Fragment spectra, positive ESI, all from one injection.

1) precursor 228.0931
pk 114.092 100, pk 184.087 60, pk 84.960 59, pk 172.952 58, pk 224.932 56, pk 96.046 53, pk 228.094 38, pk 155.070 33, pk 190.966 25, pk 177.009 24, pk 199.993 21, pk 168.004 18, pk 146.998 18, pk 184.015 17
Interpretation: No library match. No confident formula. Small ions: 96.046 C5H6NO+. It comes off at 0.3 min.

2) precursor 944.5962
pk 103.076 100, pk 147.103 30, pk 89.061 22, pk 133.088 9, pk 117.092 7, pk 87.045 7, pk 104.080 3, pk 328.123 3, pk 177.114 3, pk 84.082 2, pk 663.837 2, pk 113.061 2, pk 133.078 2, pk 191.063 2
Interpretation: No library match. No confident formula. Small ions: 117.092 C6H13O2+, 89.061 C4H9O2+, 87.045 C4H7O2+. It comes off at 3.6 min.

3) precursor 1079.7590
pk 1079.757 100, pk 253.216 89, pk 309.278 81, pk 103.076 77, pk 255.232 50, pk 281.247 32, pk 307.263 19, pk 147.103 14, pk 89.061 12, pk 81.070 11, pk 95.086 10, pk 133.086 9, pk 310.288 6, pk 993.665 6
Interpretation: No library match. No confident formula. Small ions: 95.086 C7H11+, 89.061 C4H9O2+, 81.070 C6H9+. It comes off at 10.5 min.

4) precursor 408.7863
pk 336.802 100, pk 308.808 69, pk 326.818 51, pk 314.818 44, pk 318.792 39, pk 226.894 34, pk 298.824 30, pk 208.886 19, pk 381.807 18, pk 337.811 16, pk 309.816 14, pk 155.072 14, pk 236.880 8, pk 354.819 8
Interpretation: Reads as inorganic or metal-containing ion. It comes off at 11.2 min.

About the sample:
Sample origin: Homo sapiens
MS platform: Q Exactive
Preparation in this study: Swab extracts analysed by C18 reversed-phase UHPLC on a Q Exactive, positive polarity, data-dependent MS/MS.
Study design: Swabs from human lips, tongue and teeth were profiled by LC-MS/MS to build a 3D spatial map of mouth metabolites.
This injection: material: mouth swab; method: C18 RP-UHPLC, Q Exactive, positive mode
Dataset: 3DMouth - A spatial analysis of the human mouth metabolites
Keywords: Human, Swab, Mouth, Teeth
